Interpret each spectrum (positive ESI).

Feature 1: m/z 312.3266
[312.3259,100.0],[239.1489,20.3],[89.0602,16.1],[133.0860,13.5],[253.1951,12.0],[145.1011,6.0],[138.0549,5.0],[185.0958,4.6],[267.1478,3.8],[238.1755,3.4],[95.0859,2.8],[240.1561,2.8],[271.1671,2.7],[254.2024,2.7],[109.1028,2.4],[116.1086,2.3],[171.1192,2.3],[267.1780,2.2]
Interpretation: Ion formula probably C20H42NO+. This scan alone may not settle the call. Elutes at 6.0 min.

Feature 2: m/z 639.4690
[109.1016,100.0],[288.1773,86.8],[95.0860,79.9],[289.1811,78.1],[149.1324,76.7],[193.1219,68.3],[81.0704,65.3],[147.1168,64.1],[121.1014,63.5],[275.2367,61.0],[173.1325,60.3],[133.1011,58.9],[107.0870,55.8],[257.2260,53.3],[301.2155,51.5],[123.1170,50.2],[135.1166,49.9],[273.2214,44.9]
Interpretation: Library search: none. No formula scored well. Low-mass fragments fit 173.1325 C13H17+, 149.1324 C11H17+, 147.1168 C11H15+, 135.1166 C10H15+, 123.1170 C9H15+, 109.1016 C8H13+, 95.0860 C7H11+, 81.0704 C6H9+. Elutes at 6.0 min.

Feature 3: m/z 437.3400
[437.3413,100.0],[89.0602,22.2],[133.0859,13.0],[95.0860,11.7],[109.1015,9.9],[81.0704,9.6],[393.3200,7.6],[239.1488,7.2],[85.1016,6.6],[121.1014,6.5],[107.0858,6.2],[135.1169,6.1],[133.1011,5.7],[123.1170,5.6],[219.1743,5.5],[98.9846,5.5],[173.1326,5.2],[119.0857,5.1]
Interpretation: Ion formula C30H45O2+; adduct and structure open. This scan alone may not settle the call. Elutes at 5.9 min.
Fragment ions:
- 437.3413 = C30H45O2+ precursor
- 219.1743 = C15H23O+
- 173.1326 = C13H17+
- 135.1169 = C10H15+
- 123.1170 = C9H15+
- 119.0857 = C9H11+
- 109.1015 = C8H13+
- 107.0858 = C8H11+
- 95.0860 = C7H11+
- 85.1016 = C6H13+
- 81.0704 = C6H9+

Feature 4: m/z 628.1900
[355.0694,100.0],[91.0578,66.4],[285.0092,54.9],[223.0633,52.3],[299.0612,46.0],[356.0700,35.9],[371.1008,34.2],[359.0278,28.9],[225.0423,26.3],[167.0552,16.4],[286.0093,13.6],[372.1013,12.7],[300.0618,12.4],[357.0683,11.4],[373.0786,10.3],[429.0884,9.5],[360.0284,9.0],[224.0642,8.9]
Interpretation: Reads as siloxane background ion. Elutes at 5.9 min.

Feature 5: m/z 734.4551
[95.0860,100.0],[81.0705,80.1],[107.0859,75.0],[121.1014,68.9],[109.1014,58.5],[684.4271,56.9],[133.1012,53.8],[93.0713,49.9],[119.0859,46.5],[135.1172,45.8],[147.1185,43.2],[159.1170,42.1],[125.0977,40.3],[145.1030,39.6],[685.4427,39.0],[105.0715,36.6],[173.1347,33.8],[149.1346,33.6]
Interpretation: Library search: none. No formula scored well. Low-mass fragments fit 159.1170 C12H15+, 135.1172 C10H15+, 119.0859 C9H11+, 109.1014 C8H13+, 107.0859 C8H11+, 95.0860 C7H11+, 81.0705 C6H9+. Elutes at 5.9 min.

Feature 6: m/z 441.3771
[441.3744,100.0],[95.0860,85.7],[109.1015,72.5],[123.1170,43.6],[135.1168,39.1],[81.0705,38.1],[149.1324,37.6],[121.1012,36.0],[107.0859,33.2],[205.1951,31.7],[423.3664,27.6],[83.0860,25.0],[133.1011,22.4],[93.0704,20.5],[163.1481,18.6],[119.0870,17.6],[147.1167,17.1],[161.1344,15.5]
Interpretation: Ion C30H49O2+, likely [M+H]+ of C30H48O2; structure open. Elutes at 6.0 min.
Chance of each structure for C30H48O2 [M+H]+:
- allobetulone, CC1(C)CCC23CCC4(C)C(CCC5C6(C)CCC(=O)C(C)(C)C6CCC54C)C2C1OC3, p=8%
- Canophyllal, CC1C(=O)CCC2C1(C)CCC1C2(C)CCC2(C)C3CC(C)(C)CCC3(C=O)CCC12C, p=6%
- none of these, p=86%
Fragment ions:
- 441.3744 = C30H49O2+ precursor
- 205.1951 = C15H25+
- 163.1481 = C12H19+
- 149.1324 = C11H17+
- 147.1167 = C11H15+
- 135.1168 = C10H15+
- 123.1170 = C9H15+
- 109.1015 = C8H13+
- 107.0859 = C8H11+
- 95.0860 = C7H11+
- 93.0704 = C7H9+
- 83.0860 = C6H11+
- 81.0705 = C6H9+

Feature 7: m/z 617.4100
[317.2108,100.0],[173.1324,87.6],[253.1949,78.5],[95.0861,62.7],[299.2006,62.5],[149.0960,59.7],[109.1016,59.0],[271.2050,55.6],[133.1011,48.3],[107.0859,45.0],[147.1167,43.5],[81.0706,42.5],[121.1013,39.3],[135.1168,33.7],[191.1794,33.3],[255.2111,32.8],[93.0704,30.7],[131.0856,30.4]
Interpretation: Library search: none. No formula scored well. Low-mass fragments fit 173.1324 C13H17+, 147.1167 C11H15+, 135.1168 C10H15+, 131.0856 C10H11+, 109.1016 C8H13+, 107.0859 C8H11+, 95.0861 C7H11+, 93.0704 C7H9+, 81.0706 C6H9+. Elutes at 6.0 min.

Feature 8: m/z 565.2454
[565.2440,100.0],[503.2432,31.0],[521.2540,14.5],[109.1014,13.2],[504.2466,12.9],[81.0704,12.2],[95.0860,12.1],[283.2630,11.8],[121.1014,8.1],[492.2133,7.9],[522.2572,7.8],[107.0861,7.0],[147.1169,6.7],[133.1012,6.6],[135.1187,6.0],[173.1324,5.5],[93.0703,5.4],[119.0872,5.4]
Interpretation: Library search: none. No formula scored well. Losses from the precursor: CO2 to 521.2540. Low-mass fragments fit 173.1324 C13H17+, 147.1169 C11H15+, 109.1014 C8H13+, 107.0861 C8H11+, 95.0860 C7H11+, 93.0703 C7H9+, 81.0704 C6H9+. Elutes at 5.8 min.

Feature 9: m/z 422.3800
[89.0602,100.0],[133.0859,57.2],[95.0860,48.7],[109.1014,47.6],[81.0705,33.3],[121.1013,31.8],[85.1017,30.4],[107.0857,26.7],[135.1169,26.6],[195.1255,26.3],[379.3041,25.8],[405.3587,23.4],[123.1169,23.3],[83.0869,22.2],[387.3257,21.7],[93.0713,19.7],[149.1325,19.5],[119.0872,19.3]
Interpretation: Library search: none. No formula scored well. Low-mass fragments fit 149.1325 C11H17+, 135.1169 C10H15+, 123.1169 C9H15+, 109.1014 C8H13+, 107.0857 C8H11+, 95.0860 C7H11+, 89.0602 C4H9O2+, 85.1017 C6H13+, 81.0705 C6H9+. Elutes at 5.9 min.

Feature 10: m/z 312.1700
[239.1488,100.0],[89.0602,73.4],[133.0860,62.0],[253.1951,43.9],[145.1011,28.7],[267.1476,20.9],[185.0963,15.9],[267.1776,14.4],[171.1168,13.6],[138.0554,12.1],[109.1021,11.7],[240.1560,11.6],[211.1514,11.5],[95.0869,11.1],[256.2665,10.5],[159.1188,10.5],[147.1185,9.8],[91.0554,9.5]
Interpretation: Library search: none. No formula scored well. Losses from the precursor: CH3NO to 267.1476. Low-mass fragments fit 171.1168 C13H15+, 145.1011 C11H13+, 109.1021 C8H13+, 91.0554 C7H7+, 89.0602 C4H9O2+. Elutes at 5.9 min.

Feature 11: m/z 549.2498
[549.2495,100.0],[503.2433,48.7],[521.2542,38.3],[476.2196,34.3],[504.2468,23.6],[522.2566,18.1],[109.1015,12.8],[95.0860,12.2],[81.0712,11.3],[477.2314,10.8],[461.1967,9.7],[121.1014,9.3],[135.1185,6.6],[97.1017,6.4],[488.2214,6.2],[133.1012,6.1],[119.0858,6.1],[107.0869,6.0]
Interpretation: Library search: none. No formula scored well. Losses from the precursor: CO to 521.2542, CH2O2 to 503.2433. Low-mass fragments fit 119.0858 C9H11+, 109.1015 C8H13+, 97.1017 C7H13+, 95.0860 C7H11+. Elutes at 5.8 min.

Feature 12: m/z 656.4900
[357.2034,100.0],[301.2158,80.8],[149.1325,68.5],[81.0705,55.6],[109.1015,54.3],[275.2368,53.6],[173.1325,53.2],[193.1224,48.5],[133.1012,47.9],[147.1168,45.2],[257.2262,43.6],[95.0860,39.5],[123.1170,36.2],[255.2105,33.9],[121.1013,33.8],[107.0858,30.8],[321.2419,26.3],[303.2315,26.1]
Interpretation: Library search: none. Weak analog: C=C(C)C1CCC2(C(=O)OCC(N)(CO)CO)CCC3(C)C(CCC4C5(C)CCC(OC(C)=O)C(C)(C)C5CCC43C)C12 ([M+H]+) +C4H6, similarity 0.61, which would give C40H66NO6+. Tentative formulas, best first: C40H66NO6+, score 0.36. Low-mass fragments fit 173.1325 C13H17+, 149.1325 C11H17+, 147.1168 C11H15+, 123.1170 C9H15+, 109.1015 C8H13+, 107.0858 C8H11+, 95.0860 C7H11+, 81.0705 C6H9+. Elutes at 6.0 min.

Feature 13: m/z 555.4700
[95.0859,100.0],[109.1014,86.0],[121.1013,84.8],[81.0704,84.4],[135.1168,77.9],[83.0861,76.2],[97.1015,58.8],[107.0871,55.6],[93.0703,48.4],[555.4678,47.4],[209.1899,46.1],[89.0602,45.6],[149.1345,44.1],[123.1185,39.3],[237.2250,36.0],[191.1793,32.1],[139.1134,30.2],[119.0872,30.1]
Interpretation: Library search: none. No formula scored well. Low-mass fragments fit 135.1168 C10H15+, 109.1014 C8H13+, 97.1015 C7H13+, 95.0859 C7H11+, 93.0703 C7H9+, 89.0602 C4H9O2+, 83.0861 C6H11+, 81.0704 C6H9+. Elutes at 5.9 min.

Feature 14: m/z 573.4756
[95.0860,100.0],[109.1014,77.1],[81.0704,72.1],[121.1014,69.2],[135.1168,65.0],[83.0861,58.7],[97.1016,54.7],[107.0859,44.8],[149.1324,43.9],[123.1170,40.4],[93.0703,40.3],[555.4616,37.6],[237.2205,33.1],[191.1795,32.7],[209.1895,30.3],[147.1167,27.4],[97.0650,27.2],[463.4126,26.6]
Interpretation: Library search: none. Tentative formulas, best first: C33H65O7+, score 0.66. The first would be C33H64O7 as [M+H]+. Assuming C33H65O7+: fragments: 555.4616 C33H63O6+, 463.4126 C30H55O3+, 237.2205 C16H29O+, 209.1895 C14H25O+, 191.1795 C14H23+, 149.1324 C11H17+, 147.1167 C11H15+, 135.1168 C10H15+, 123.1170 C9H15+, 109.1014 C8H13+, 107.0859 C8H11+, 97.1016 C7H13+, 97.0650 C6H9O+, 95.0860 C7H11+, 93.0703 C7H9+, 83.0861 C6H11+, 81.0704 C6H9+. Elutes at 5.9 min.

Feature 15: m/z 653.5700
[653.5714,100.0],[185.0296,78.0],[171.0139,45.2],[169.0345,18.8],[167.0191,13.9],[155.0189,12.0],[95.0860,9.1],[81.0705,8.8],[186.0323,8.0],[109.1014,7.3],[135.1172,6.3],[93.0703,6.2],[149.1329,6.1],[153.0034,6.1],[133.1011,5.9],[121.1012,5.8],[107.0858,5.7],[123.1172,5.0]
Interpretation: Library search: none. No formula scored well. Low-mass fragments fit 149.1329 C11H17+, 135.1172 C10H15+, 123.1172 C9H15+, 109.1014 C8H13+, 107.0858 C8H11+, 95.0860 C7H11+, 93.0703 C7H9+, 81.0705 C6H9+. Elutes at 6.1 min.

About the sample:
Source given for the study: Homo sapiens
Mass spectrometer: Q Exactive
Preparation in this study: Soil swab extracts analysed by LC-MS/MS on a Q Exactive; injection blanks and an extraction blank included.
Time: 0 days since placement
Treatment: corpse decomposition
Material: soil beneath corpse left hip
Health: pre rupture
Setting: pine forest
Data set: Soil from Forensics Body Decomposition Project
